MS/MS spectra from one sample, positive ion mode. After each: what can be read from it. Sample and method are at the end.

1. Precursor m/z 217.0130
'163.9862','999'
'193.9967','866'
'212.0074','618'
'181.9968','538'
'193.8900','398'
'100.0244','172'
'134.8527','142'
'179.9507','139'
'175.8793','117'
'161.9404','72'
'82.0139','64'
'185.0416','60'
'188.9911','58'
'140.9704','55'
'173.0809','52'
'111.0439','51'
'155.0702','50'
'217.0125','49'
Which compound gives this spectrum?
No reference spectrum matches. No confident formula. RT = 0.7 min

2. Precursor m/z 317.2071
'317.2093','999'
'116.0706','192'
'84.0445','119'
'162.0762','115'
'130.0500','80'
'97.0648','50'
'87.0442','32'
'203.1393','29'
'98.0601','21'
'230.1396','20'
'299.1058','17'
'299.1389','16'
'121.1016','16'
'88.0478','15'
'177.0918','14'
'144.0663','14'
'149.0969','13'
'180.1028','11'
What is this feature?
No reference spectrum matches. Tentative formulas, best first: C15H29N2O5+ (67% of fragment height). By mass alone: 162.0762 C6H12NO4+, 130.0500 C5H8NO3+, 121.1016 C9H13+, 116.0706 C5H10NO2+, 98.0601 C5H8NO+, 97.0648 C6H9O+, 87.0442 C4H7O2+, 84.0445 C4H6NO+. RT = 2.9 min

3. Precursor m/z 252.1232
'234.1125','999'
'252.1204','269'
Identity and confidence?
Ion C13H18NO4+, likely [M+H]+ of C13H17NO4; structure open. A better scan would help confirm this. RT = 1.9 min.
Annotated peaks: 234.1125: C13H16NO3+ (loss of H2O); 252.1204: C13H18NO4+ (precursor)

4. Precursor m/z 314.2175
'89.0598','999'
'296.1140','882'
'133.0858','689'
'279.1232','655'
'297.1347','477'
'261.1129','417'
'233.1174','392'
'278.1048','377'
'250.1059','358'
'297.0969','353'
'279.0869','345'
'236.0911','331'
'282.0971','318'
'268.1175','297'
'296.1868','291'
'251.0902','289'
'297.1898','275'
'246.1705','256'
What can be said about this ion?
Ion formula C13H32NO7+; adduct and structure open. A better scan would help confirm this. Some main peaks are unassigned, so the spectrum may be mixed. RT = 3.5 min

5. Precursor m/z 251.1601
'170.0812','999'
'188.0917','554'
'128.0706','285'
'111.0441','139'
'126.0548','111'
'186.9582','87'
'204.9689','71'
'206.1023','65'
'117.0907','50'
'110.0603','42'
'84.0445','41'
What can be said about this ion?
Ion C10H23N2O5+, likely [M+NH4]+ of C10H19NO5; structure open. Likely class: Organooxygen compounds. RT = 0.8 min.
Annotated peaks: 84.0445: C4H6NO+; 110.0603: C6H8NO+; 111.0441: C6H7O2+; 117.0907: C6H13O2+; 126.0548: C6H8NO2+; 128.0706: C6H10NO2+; 170.0812: C8H12NO3+ (loss of C2H11NO2); 188.0917: C8H14NO4+ (loss of C2H9NO); 206.1023: C8H16NO5+ (loss of C2H7N)

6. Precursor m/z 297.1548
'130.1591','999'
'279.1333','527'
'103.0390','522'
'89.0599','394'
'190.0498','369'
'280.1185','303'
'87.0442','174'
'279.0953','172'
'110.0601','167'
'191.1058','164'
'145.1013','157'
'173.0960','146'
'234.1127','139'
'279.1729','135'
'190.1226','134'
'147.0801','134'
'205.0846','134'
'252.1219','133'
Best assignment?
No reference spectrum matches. No confident formula. By mass alone: 110.0601 C6H8NO+, 103.0390 C4H7O3+, 89.0599 C4H9O2+, 87.0442 C4H7O2+. RT = 3.0 min

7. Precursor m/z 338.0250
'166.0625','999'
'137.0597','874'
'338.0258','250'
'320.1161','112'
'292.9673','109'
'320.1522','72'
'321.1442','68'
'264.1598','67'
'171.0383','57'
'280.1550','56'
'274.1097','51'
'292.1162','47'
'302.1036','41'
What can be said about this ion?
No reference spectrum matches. No confident formula. Precursor loses C2H7N to 292.9673. By mass alone: 137.0597 C8H9O2+. RT = 3.3 min

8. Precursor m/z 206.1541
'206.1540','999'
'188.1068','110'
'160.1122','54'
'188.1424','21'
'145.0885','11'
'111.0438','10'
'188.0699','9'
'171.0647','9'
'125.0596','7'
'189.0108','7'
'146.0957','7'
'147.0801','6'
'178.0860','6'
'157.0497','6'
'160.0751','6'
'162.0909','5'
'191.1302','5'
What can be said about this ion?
Ion formula C13H20NO+; adduct and structure open. RT = 2.5 min

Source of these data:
Source given for the study: environmental samples
Mass spectrometer: Q Exactive
Preparation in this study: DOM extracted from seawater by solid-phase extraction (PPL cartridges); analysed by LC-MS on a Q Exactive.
Run details: method: Q Exactive LC-MS; setting: coral reef; material: coral reef seawater dissolved organic matter; extract: solid-phase extraction (PPL)
Title: DOM - Curacao Coral Reef
